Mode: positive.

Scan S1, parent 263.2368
263.2366 100 (precursor)
245.2265 32 (C18H29+ loss of H2O)
147.1173 13 (C11H15+)
109.1012 13 (C8H13+)
81.0685 11
121.1008 11 (C9H13+)
119.0867 10
161.1334 9
95.0848 9 (C7H11+)
135.1153 7
246.2282 7
175.1509 5
163.1464 5
137.0965 4 (C9H13O+)
137.1286 4
91.0536 4 (C7H7+)
97.0985 4
165.1650 4
107.0852 3 (C8H11+)
133.0996 3
179.1773 3
205.2058 3
261.1304 2
98.0644 2
123.1199 2
82.0711 2
216.9863 2
230.1616 2
Which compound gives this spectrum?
Ion formula C18H31O+; adduct and structure open. This scan alone may not settle the call. Estimated probability 0.98. Retention time: 602 s.

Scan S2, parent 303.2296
303.2281 100 (precursor)
121.0999 9 (C9H13+)
95.0850 7 (C7H11+)
287.2358 6
107.0851 6 (C8H11+)
243.2291 5
259.2444 5
123.1159 5 (C9H15+)
163.1497 5
151.1473 4 (C11H19+)
269.2348 4
105.0690 4 (C8H9+)
135.1136 3
175.1451 3
191.1430 3 (C13H19O+)
207.1346 3 (C11H20NaO2+ loss of C7H12)
109.1029 3
161.1308 3
97.0987 3
131.0826 3
79.0550 3 (C6H7+)
149.1299 3
177.1694 3
179.1084 2
191.1770 2
244.2355 2
189.1684 2
221.1552 2
What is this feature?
Ion formula probably C18H32NaO2+. This scan alone may not settle the call. Estimated probability 0.83. Retention time: 602 s.

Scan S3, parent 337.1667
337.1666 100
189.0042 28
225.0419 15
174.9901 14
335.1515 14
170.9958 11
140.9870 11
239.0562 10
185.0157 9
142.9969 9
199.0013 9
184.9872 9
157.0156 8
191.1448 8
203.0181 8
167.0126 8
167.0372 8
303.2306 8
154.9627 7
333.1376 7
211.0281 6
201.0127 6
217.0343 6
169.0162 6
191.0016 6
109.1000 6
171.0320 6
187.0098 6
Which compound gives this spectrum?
Reads as metal adduct ion. This scan alone may not settle the call. Estimated probability 0.86. Retention time: 602 s.

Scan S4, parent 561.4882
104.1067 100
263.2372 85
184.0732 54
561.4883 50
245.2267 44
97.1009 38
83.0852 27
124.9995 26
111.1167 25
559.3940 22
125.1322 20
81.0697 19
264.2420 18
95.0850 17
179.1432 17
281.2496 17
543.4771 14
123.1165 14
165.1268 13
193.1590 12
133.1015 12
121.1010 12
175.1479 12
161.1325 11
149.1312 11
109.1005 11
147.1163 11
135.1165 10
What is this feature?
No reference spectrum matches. No confident formula. Precursor loses H2O to 543.4771. Small ions: 165.1268 C11H17O+, 161.1325 C12H17+, 147.1163 C11H15+, 135.1165 C10H15+, 125.1322 C9H17+, 123.1165 C9H15+, 121.1010 C9H13+, 111.1167 C8H15+, 109.1005 C8H13+, 104.1067 C5H14NO+, 97.1009 C7H13+, 95.0850 C7H11+, 83.0852 C6H11+, 81.0697 C6H9+. Commonly read as 104.1067 (choline), though other structures fit. Retention time: 603 s.

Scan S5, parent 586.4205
586.4208 100 (precursor)
527.3460 62 (C27H53NaO6P+ loss of C3H9N)
104.1066 32 (C5H14NO+)
528.3500 19
584.4062 19
86.0957 8 (C5H12N+)
525.3341 8
146.9807 7 (C2H5NaO4P+)
526.3359 3
529.3499 3
105.1102 3
184.0727 3
305.2483 2
527.2691 2
81.0699 2
583.3878 2
478.3362 1
109.1015 1
444.7577 1
123.1218 1
Best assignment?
Probably LPC O-22:1, C30H62NO6P, as [M+Na]+. Estimated probability 0.75. Retention time: 604 s.

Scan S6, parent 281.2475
263.2378 100
83.0854 79 (C6H11+)
245.2258 75 (C18H29+ loss of 2 H2O)
97.1010 74 (C7H13+)
111.1166 53 (C8H15+)
95.0851 37 (C7H11+)
81.0694 36 (C6H9+)
109.1004 30 (C8H13+)
147.1169 29 (C11H15+)
125.1323 28 (C9H17+)
175.1484 28
264.2404 27
133.1006 25 (C10H13+)
165.1277 23 (C11H17O+)
161.1320 21
123.1162 21 (C9H15+)
179.1426 20 (C12H19O+)
119.0850 20 (C9H11+)
135.1172 18 (C10H15+)
246.2286 18
281.2479 17 (precursor)
193.1588 17 (C13H21O+ loss of C5H12O)
189.1636 16
149.1318 15 (C11H17+)
163.1478 15 (C12H19+)
121.1009 15 (C9H13+)
151.1117 15 (C10H15O+)
167.1442 14
Which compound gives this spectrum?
C18H33O2+; most likely C18H32O2 as [M+H]+. No structure assigned. Likely class: Fatty Acyls. Estimated probability 0.84. Retention time: 604 s.

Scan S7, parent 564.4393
564.4393 100 (precursor)
104.1065 38 (C5H14NO+)
184.0730 16 (C5H15NO4P+)
562.4223 15
125.0003 8 (C2H6O4P+)
561.4070 6
561.4883 6
263.2392 5
86.0965 3 (C5H12N+)
245.2256 3 (C18H29+)
562.4824 3
543.4785 2
83.0847 2 (C6H11+)
133.0998 2
105.1099 2
97.0999 2
149.1324 2 (C11H17+)
281.2480 2
165.1261 2
95.0864 1
81.0696 1
193.1559 1
151.1121 1
199.1688 1
147.1165 1
475.3926 1
137.1308 1
189.1621 1
What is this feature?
C30H63NO6P+; most likely C30H62NO6P as [M+H]+. No structure assigned. Likely class: Glycerophospholipids. Estimated probability 0.80. Retention time: 607 s.
Ranked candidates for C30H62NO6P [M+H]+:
CCCCCCCCC=CCCCCCCCCCCCCOCC(CO)OP(=O)([O-])OCC[N+](C)(C)C, p=10%
something else, p=90%

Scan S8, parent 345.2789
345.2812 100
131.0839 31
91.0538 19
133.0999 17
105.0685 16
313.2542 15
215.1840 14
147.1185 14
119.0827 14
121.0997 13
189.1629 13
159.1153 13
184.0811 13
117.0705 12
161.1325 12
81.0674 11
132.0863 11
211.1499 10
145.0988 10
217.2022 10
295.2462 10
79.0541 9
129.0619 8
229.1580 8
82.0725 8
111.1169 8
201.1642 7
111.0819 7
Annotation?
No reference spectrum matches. No confident formula. Small ions: 161.1325 C12H17+, 111.1169 C8H15+, 91.0538 C7H7+, 79.0541 C6H7+. Commonly read as 91.0538 (benzyl or tropylium), though other structures fit. Retention time: 608 s.

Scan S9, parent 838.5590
184.0730 100 (C5H15NO4P+)
802.5380 20 (C46H77NO8P+ loss of 2 H2O)
820.5503 15
803.5425 9
821.5554 7
836.6016 6
185.0768 6
124.9991 5 (C2H6O4P+)
838.5579 5 (precursor)
836.5459 4
804.5497 3
86.0962 3
822.5610 2
Identity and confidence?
C46H81NO10P+; most likely C46H80NO10P as [M+H]+. No structure assigned. Likely class: Glycerophospholipids. Estimated probability 0.91. Retention time: 609 s.

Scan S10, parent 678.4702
184.0733 100 (C5H15NO4P+)
678.4747 36 (precursor)
124.9976 6
86.0945 5
185.0740 4
370.2464 3
675.5264 3
133.1083 3
676.4917 2
140.0702 2
675.4810 2
593.6777 2
675.5732 2
335.1858 2
Best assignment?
C35H69NO9P+; most likely C35H68NO9P as [M+H]+. No structure assigned. Likely class: Glycerophospholipids. This scan alone may not settle the call. Estimated probability 0.74. Retention time: 611 s.

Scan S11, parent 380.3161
116.0696 100 (C5H10NO2+)
380.3153 79 (precursor)
184.0716 8
117.0708 6
223.0039 5
124.9979 5
211.0263 5
225.1106 5
334.3126 5
356.1767 5
131.1139 5
147.1092 5
265.2146 5 (C17H29O2+)
338.2086 5
344.2634 4
362.3064 4
121.0642 4 (C8H9O+)
133.1001 4 (C10H13+)
168.0915 4
173.1334 4
95.0867 4
156.8585 4
81.0670 4
241.0493 4
264.2689 4
301.1671 4
141.1280 4
199.0081 4
Annotation?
C23H42NO3+; most likely C23H41NO3 as [M+H]+. No structure assigned. Likely class: Carboxylic acids and derivatives. Estimated probability 0.82. Retention time: 614 s.

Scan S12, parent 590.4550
590.4562 100 (precursor)
104.1069 67 (C5H14NO+)
184.0732 35 (C5H15NO4P+)
588.4431 12
124.9995 10 (C2H6O4P+)
86.0948 4
105.1107 3
587.4246 3
166.0626 3 (C5H13NO3P+)
185.0796 2
109.1018 2
478.3320 2
438.7577 2
240.0997 1
What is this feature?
Tentatively the lipid LPC O-24:2 (C32H64NO6P, [M+H]+). Estimated probability 0.52. Retention time: 621 s.

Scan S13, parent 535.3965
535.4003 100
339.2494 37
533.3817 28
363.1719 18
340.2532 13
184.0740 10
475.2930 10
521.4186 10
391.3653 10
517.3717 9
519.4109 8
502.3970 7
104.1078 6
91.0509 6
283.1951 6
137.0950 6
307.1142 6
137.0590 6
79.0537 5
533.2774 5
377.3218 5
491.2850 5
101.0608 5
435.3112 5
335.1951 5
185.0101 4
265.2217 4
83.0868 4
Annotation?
Ion formula probably C32H55O6+. This scan alone may not settle the call. Retention time: 621 s.

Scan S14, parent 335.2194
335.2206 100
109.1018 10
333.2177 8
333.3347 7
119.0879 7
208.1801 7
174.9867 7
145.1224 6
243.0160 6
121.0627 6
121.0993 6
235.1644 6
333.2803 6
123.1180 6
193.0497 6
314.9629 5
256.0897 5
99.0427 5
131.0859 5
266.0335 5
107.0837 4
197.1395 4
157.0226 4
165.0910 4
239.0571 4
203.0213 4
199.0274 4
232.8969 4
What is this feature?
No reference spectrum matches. No confident formula. Small ions: 145.1224 C8H17O2+. Retention time: 621 s.

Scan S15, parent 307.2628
307.2636 100 (precursor)
81.0693 84 (C6H9+)
95.0853 81 (C7H11+)
109.1009 63 (C8H13+)
123.1152 30
209.1524 28 (C13H21O2+ loss of C7H14)
121.1008 21 (C9H13+)
93.0703 15 (C7H9+)
223.1684 13 (C14H23O2+ loss of C6H12)
96.0876 11
181.1254 10
97.1016 10 (C7H13+)
83.0831 10
177.1310 10
135.1158 10 (C10H15+)
133.1006 9 (C10H13+)
187.1488 9
149.1315 9 (C11H17+)
109.0646 9 (C7H9O+)
289.2529 9 (C20H33O+ loss of H2O)
237.1861 8
107.0870 8
195.1443 8
131.0853 8 (C10H11+)
151.1510 7
163.1137 7
79.0535 7 (C6H7+)
137.1317 7 (C10H17+)
Which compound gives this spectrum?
C20H35O2+; most likely C20H34O2 as [M+H]+. No structure assigned. Estimated probability 0.80. Retention time: 623 s.

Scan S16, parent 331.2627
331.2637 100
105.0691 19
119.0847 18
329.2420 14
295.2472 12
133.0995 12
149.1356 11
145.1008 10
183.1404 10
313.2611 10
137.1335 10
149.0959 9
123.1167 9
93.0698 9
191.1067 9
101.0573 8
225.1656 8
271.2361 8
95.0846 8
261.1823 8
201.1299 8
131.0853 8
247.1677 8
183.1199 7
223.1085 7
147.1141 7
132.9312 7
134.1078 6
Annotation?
Ion formula C22H35O2+; adduct and structure open. Retention time: 624 s.

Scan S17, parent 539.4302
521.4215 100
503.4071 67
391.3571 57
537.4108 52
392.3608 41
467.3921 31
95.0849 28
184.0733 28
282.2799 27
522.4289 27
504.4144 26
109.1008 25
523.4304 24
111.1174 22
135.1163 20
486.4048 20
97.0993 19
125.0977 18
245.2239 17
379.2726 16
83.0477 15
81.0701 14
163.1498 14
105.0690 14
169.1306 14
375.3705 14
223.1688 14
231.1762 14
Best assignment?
Ion formula probably C32H59O6+. Retention time: 624 s.

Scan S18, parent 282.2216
282.2217 100 (precursor)
134.0964 20 (C9H12N+)
210.1301 4
211.1328 3
135.1005 1
279.9106 1
212.1391 1
133.0890 1
123.0783 1
211.2246 1
Annotation?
C20H28N+; most likely C20H27N as [M+H]+. No structure assigned. This scan alone may not settle the call. Estimated probability 0.74. Retention time: 626 s.

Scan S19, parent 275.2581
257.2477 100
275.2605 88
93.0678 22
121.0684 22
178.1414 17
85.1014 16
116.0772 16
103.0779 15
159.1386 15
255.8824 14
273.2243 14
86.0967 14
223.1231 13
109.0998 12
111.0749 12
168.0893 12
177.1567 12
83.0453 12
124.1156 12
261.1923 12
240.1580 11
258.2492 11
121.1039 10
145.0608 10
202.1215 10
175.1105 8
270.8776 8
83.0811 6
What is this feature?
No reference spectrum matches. No confident formula. Precursor loses H2O to 257.2477. Small ions: 85.1014 C6H13+. Retention time: 630 s.

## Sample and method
Sample origin: Homo sapiens
Mass spectrometer: maXis 4G
Preparation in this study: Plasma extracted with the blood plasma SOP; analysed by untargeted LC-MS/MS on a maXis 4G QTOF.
Material: blood plasma
Clinical group: healthy
Dataset: Nobel twin study blood plasma
Tags: blood, serum, twins, NAFLD, Cirrhosis
MassIVE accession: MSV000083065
